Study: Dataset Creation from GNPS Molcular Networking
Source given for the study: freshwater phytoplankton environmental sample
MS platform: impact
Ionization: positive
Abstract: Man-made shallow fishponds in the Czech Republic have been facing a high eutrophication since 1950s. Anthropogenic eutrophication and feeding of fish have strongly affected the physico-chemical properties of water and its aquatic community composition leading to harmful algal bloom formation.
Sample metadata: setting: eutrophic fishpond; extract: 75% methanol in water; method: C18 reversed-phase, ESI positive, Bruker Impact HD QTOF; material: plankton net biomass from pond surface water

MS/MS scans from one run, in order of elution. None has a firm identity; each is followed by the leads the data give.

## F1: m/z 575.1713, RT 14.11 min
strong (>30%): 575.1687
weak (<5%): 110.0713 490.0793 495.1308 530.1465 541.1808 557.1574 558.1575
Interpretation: Mass differences fit H2O to 557.1574, H2S to 541.1808, CH3NO to 530.1465. Fragments with one fitting formula: 110.0713 C5H8N3+.

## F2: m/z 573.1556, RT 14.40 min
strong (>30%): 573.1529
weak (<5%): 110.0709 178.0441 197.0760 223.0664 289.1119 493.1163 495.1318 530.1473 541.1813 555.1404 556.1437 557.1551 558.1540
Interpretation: Mass differences fit H2O to 555.1404, HNCO to 530.1473. Fragments with one fitting formula: 110.0709 C5H8N3+.

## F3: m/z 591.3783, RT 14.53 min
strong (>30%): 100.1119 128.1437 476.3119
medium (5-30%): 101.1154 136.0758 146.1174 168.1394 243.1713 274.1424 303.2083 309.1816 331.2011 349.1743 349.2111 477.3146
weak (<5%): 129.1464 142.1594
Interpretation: Likely formula C31H50N4O7 ([M+H]+, ion C31H51N4O7+).
Fragment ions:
- 100.1119: C6H14N+
- 128.1437: C8H18N+
- 136.0758: C8H10NO+
- 142.1594: C9H20N+
- 146.1174: C7H16NO2+
- 243.1713: C12H23N2O3+
- 303.2083: C18H27N2O2+
- 309.1816: C16H25N2O4+
- 331.2011: C19H27N2O3+
- 349.1743: C18H25N2O5+
- 349.2111: C19H29N2O4+
- 476.3119: C26H42N3O5+
Possible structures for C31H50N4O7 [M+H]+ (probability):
- Microginin 590B, CCCCCCCC(N)C(O)C(=O)NC(Cc1ccc(O)cc1)C(=O)N(C)C(CC(C)C)C(=O)N1CCCC1C(=O)O: 0.48
- other: 0.52

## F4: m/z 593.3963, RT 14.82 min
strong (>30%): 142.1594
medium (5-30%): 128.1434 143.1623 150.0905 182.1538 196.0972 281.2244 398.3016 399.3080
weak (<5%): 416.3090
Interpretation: Fragments with one fitting formula: 142.1594 C9H20N+, 128.1434 C8H18N+.

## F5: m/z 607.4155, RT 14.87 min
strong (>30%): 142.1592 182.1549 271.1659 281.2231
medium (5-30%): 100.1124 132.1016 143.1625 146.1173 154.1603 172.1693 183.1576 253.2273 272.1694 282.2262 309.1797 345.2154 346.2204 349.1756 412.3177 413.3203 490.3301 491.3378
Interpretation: Fragments with one fitting formula: 142.1592 C9H20N+, 100.1124 C6H14N+.

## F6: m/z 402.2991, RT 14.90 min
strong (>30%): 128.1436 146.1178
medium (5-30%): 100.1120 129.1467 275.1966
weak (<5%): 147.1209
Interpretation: Formula candidates: C20H40N3O5+ (score 0.37, explains 82%). Fragments with one fitting formula: 146.1178 C7H16NO2+, 128.1436 C8H18N+, 100.1120 C6H14N+.

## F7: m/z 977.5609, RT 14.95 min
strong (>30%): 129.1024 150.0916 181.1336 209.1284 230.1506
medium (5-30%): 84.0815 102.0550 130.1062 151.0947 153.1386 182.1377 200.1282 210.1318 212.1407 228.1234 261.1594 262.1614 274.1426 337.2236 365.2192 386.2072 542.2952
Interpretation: Fragments with one fitting formula: 153.1386 C9H17N2+, 150.0916 C9H12NO+, 129.1024 C6H13N2O+, 102.0550 C4H8NO2+, 84.0815 C5H10N+.

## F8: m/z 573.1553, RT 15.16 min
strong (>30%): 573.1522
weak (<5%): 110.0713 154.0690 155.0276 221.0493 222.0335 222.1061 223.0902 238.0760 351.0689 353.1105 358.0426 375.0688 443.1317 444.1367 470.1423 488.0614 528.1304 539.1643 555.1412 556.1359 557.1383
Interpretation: Formula candidates: C32H22FN6O2S+ (score 0.55, explains 95%). The first would be C32H21FN6O2S as [M+H]+. Under C32H22FN6O2S+: main product ions: 555.1412 C32H20FN6OS+, 539.1643 C32H20FN6O2+, 528.1304 C31H19FN5OS+, 110.0713 C5H8N3+. Mass differences fit H2O to 555.1412, H2S to 539.1643, CH3NO to 528.1304.

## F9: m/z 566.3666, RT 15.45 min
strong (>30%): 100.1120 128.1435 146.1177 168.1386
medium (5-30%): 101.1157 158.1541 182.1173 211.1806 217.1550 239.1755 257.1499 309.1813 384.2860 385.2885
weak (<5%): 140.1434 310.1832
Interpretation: Formula candidates: C30H52N3O5S+ (score 0.09, explains 89%). Fragments with one fitting formula: 168.1386 C10H18NO+, 158.1541 C9H20NO+, 146.1177 C7H16NO2+, 128.1435 C8H18N+, 100.1120 C6H14N+.

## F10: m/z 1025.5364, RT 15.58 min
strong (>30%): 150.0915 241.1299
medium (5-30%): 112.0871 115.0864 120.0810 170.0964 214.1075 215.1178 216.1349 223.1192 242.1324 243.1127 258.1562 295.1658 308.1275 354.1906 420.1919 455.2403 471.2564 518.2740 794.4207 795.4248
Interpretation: Fragments with one fitting formula: 170.0964 C12H12N+, 150.0915 C9H12NO+, 120.0810 C8H10N+, 115.0864 C5H11N2O+.

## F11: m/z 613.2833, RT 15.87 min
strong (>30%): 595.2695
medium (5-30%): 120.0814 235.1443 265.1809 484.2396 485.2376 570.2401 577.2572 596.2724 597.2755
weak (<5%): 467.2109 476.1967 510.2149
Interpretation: Formula candidates: C23H46N2NaO15+ (score 0.08, explains 80%). Mass differences fit H2O to 595.2695. Fragments with one fitting formula: 120.0814 C8H10N+.

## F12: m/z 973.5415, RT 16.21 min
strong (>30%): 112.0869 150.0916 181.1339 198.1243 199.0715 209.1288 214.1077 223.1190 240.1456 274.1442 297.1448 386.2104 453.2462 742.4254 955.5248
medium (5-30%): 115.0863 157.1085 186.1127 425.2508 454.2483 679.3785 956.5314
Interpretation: [M+H]+ of C46H72N10O13; a weak lead is Cyanopeptolin 972, CCCCCC(=O)NC(CC(=O)O)C(=O)NC1C(=O)NC(CCCN=C(N)N)C(=O)NC2CCC(O)N(C2=O)C(CC(C)C)C(=O)N(C)C(Cc2ccc(O)cc2)C(=O)NC(C(C)C)C(=O)OC1C or something close to it.
Fragment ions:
- 112.0869: C5H10N3+
- 115.0863: C5H11N2O+
- 150.0916: C9H12NO+
- 157.1085: C6H13N4O+
- 181.1339: C10H17N2O+
- 186.1127: C9H16NO3+
- 198.1243: C9H16N3O2+
- 199.0715: C8H11N2O4+
- 209.1288: C11H17N2O2+
- 223.1190: C10H15N4O2+
- 240.1456: C10H18N5O2+
- 274.1442: C16H20NO3+
- 955.5248: C46H71N10O12+ loss of H2O
- 956.5314: C46H72N10O12+•
Possible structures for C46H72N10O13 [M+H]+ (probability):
- Cyanopeptolin 972, CCCCCC(=O)NC(CC(=O)O)C(=O)NC1C(=O)NC(CCCN=C(N)N)C(=O)NC2CCC(O)N(C2=O)C(CC(C)C)C(=O)N(C)C(Cc2ccc(O)cc2)C(=O)NC(C(C)C)C(=O)OC1C: 0.34
- Micropeptin 973, CCCCC(=O)NC(CCC(=O)O)C(=O)NC1C(=O)NC(CCCNC(=N)N)C(=O)NC2CCC(O)N(C2=O)C(CC(C)C)C(=O)N(C)C(Cc2ccc(O)cc2)C(=O)NC(C(C)C)C(=O)OC1C: 0.21
- other: 0.45

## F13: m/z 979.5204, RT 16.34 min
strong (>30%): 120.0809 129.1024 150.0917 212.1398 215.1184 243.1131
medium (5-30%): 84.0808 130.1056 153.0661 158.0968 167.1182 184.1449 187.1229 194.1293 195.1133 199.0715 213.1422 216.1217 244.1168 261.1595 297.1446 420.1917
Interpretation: Fragments with one fitting formula: 167.1182 C9H15N2O+, 158.0968 C11H12N+, 153.0661 C7H9N2O2+, 150.0917 C9H12NO+, 129.1024 C6H13N2O+, 120.0809 C8H10N+, 84.0808 C5H10N+.

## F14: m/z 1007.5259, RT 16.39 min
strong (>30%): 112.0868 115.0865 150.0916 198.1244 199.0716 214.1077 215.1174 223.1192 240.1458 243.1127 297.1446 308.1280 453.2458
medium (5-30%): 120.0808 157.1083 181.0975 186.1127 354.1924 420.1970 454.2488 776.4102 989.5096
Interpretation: Mass differences fit H2O to 989.5096. Fragments with one fitting formula: 157.1083 C6H13N4O+, 150.0916 C9H12NO+, 120.0808 C8H10N+, 115.0865 C5H11N2O+, 112.0868 C5H10N3+.

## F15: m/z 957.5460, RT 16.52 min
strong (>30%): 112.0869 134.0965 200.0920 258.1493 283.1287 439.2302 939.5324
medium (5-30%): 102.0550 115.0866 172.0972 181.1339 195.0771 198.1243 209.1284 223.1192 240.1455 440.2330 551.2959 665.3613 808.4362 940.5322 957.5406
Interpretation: Best ion formula, uncertain: C46H73N10O12+.
Fragment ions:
- 102.0550: C4H8NO2+
- 112.0869: C5H10N3+
- 115.0866: C5H11N2O+
- 134.0965: C9H12N+
- 172.0972: C8H14NO3+
- 181.1339: C10H17N2O+
- 195.0771: C9H11N2O3+
- 198.1243: C9H16N3O2+
- 200.0920: C9H14NO4+
- 209.1284: C11H17N2O2+
- 223.1192: C10H15N4O2+
- 258.1493: C16H20NO2+
- 283.1287: C13H19N2O5+
- 939.5324: C46H71N10O11+ loss of H2O
- 957.5406: C46H73N10O12+ (precursor)
Possible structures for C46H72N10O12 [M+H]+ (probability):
- Cyanopeptolin A, CCCCCC(=O)NC(CC(=O)O)C(=O)NC1C(=O)NC(CCCNC(=N)N)C(=O)NC2CCC(O)N(C2=O)C(CC(C)C)C(=O)N(C)C(Cc2ccccc2)C(=O)NC(C(C)C)C(=O)OC1C: 0.30
- Micropeptin KB956, CCCC(=O)NC(CC(=O)OC)C(=O)NC1C(=O)NC(CCCN=C(N)N)C(=O)NC2CCC(OC)N(C2=O)C(C(C)C)C(=O)N(C)C(Cc2ccccc2)C(=O)NC(C(C)CC)C(=O)OC1C: 0.22
- other: 0.48

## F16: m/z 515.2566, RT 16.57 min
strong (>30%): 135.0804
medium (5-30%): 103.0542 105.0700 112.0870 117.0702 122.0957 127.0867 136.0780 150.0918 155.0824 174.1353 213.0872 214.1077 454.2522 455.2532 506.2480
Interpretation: Fragments with one fitting formula: 150.0918 C9H12NO+, 127.0867 C6H11N2O+, 122.0957 C8H12N+, 117.0702 C9H9+, 112.0870 C5H10N3+, 105.0700 C8H9+, 103.0542 C8H7+.

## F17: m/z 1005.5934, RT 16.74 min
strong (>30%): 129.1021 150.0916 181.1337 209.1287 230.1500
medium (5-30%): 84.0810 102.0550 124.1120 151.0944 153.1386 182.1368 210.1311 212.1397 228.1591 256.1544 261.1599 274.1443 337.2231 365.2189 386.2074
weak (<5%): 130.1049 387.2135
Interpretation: Best ion formula, uncertain: C49H81N8O14+. Another ion of the same compound would help confirm this.
Fragment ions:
- 84.0810: C5H10N+
- 102.0550: C4H8NO2+
- 124.1120: C8H14N+
- 129.1021: C6H13N2O+
- 150.0916: C9H12NO+
- 153.1386: C9H17N2+
- 181.1337: C10H17N2O+
- 209.1287: C11H17N2O2+
- 212.1397: C10H18N3O2+
- 228.1591: C12H22NO3+
- 230.1500: C10H20N3O3+
- 256.1544: C13H22NO4+
- 261.1599: C15H21N2O2+
- 274.1443: C16H20NO3+

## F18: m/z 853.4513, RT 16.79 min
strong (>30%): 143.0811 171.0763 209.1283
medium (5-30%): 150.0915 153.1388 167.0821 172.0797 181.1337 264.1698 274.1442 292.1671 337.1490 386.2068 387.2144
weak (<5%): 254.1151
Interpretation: Fragments with one fitting formula: 171.0763 C7H11N2O3+, 153.1388 C9H17N2+, 150.0915 C9H12NO+, 143.0811 C6H11N2O2+.

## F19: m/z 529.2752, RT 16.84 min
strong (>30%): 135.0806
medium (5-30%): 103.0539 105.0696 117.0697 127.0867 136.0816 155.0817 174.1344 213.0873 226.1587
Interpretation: Fragments with one fitting formula: 174.1344 C6H16N5O+, 155.0817 C7H11N2O2+, 135.0806 C9H11O+, 127.0867 C6H11N2O+, 117.0697 C9H9+, 105.0696 C8H9+, 103.0539 C8H7+.

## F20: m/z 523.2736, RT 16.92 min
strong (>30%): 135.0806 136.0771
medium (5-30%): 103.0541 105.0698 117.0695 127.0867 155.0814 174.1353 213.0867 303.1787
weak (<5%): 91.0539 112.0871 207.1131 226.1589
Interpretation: Fragments with one fitting formula: 135.0806 C9H11O+, 127.0867 C6H11N2O+, 117.0695 C9H9+, 105.0698 C8H9+, 103.0541 C8H7+.

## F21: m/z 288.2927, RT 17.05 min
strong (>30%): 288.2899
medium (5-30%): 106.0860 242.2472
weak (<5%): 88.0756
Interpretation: The ion is C17H38NO2+.
Fragment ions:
- 88.0756: C4H10NO+
- 106.0860: C4H12NO2+
- 242.2472: C15H32NO+ loss of C2H6O
- 288.2899: C17H38NO2+ (precursor)
Possible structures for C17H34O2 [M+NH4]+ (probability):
- FA 17:0, CCCCCCCCCCCCCCCCC(=O)O: 0.30
- Methyl hexadecanoate, CCCCCCCCCCCCCCCC(=O)OC: 0.18
- other: 0.52

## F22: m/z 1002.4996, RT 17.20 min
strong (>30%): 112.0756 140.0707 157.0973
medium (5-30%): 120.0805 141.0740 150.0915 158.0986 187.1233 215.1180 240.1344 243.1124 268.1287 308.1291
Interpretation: Fragments with one fitting formula: 157.0973 C7H13N2O2+, 150.0915 C9H12NO+, 140.0707 C7H10NO2+, 120.0805 C8H10N+.
